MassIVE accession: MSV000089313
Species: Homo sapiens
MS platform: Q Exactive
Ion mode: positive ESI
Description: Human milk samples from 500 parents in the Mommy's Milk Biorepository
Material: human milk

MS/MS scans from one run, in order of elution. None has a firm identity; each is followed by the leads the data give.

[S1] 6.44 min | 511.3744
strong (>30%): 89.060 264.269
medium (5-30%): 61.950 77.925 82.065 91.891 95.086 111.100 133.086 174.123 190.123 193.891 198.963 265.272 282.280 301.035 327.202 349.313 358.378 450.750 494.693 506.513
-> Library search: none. Candidate ion formulas, none certain: C28H51N2O6+ (score 0.32, explains 46%). By mass alone: 133.086 C6H13O3+, 95.086 C7H11+, 89.060 C4H9O2+, 82.065 C5H8N+. Commonly read as 133.086 (polyethylene glycol unit), 89.060 (polyethylene glycol unit), though other structures fit.

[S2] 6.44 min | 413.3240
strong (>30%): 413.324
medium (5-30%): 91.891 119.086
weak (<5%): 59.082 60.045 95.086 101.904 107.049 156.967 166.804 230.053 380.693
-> Ion formula C22H46NaO5+; adduct and structure open. Another ion of the same compound would help confirm this.

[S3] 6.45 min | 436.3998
strong (>30%): 89.060 133.086 195.123 [C8H19O5+] 239.149
medium (5-30%): 71.086 [C5H11+] 85.101 [C6H13+] 87.044 [C4H7O2+] 109.101 [C8H13+] 114.895 142.029 149.024 177.112 195.131 256.765 382.157 433.912
-> [M+NH4]+ of C24H50O5; a weak lead is 2-[2-[2-(2-hexadecoxyethoxy)ethoxy]ethoxy]ethanol, CCCCCCCCCCCCCCCCOCCOCCOCCOCCO or something close to it.
Possible structures for C24H50O5 [M+NH4]+ (probability): 2-[2-[2-(2-hexadecoxyethoxy)ethoxy]ethoxy]ethanol, CCCCCCCCCCCCCCCCOCCOCCOCCOCCO: 0.69; something else: 0.31

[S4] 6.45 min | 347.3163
strong (>30%): 58.066 89.060 151.097 [C6H15O4+] 313.274 [C19H37O3+ (loss of CH6O)]
medium (5-30%): 57.070 [C4H9+] 58.067 71.086 [C5H11+] 81.070 [C6H9+] 83.086 [C6H11+] 85.101 [C6H13+] 95.086 [C7H11+] 109.101 [C8H13+] 123.117 [C9H15+] 128.969 131.070 [C6H11O3+] 133.086 136.142 152.100 192.999 211.849 239.237 310.840
-> [M+H]+ of C20H42O4; a weak lead is 2-[2-(2-tetradecoxyethoxy)ethoxy]ethanol, CCCCCCCCCCCCCCOCCOCCOCCO or something close to it. Class: Organooxygen compounds.
Possible structures for C20H42O4 [M+H]+ (probability): 2-[2-(2-tetradecoxyethoxy)ethoxy]ethanol, CCCCCCCCCCCCCCOCCOCCOCCO: 0.63; something else: 0.37

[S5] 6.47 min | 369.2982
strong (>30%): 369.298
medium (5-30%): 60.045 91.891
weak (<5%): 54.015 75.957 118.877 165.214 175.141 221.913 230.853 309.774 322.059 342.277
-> Ion formula C20H42NaO4+; adduct and structure open. Another ion of the same compound would help confirm this.

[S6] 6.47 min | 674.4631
strong (>30%): 163.112 [C11H15O+] 267.123 [C14H19O5+] 323.186 [C18H27O5+]
medium (5-30%): 71.050 [C4H7O+] 83.049 [C5H7O+] 101.060 [C5H9O2+] 107.049 [C7H7O+ hydroxybenzyl] 149.060 [C9H9O2+] 161.081 [C7H13O4+] 184.073 219.175 [C15H23O+ from *Cc1cc(C(C)(C)C)c(O)c(C(C)(C)C)c1] 268.126 324.189 415.175 471.239
weak (<5%): 57.070 159.081 [C11H11O+] 164.115 205.123 220.178 433.186 [C23H29O8+] 527.301
-> Likely CC(C)(C)c1cc(CCC(=O)OCC(CO)(CO)COC(=O)CCc2cc(C(C)(C)C)c(O)c(C(C)(C)C)c2)cc(C(C)(C)C)c1O (C39H60O8, [M+NH4]+). Class: Benzene and substituted derivatives.
Possible structures for C39H60O8 [M+NH4]+ (probability): CC(C)(C)c1cc(CCC(=O)OCC(CO)(CO)COC(=O)CCc2cc(C(C)(C)C)c(O)c(C(C)(C)C)c2)cc(C(C)(C)C)c1O: 0.75; something else: 0.25

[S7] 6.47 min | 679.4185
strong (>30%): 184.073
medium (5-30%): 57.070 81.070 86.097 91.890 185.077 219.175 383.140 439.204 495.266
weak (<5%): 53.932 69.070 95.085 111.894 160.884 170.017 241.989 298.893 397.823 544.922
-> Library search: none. No formula scored well. By mass alone: 86.097 C5H12N+, 81.070 C6H9+, 57.070 C4H9+.

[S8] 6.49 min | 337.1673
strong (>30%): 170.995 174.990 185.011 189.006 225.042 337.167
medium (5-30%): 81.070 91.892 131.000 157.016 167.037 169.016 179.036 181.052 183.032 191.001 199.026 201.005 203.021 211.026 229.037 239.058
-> Likely metal adduct ion.
